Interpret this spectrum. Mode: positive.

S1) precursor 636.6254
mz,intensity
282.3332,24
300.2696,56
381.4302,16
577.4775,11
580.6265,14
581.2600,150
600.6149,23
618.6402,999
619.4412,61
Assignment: Tentative composition C41H82NO3+. Another ion of the same compound would help confirm this. Much of the strong signal is not assigned to this ion. RT 1486 s.

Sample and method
Mass spectrometer: LTQ Velos ETD
Study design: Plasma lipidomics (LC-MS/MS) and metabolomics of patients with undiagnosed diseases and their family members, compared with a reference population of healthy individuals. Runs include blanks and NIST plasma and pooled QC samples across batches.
Method: LC-MS/MS lipidomics, positive mode
Run type: pooled QC
Study: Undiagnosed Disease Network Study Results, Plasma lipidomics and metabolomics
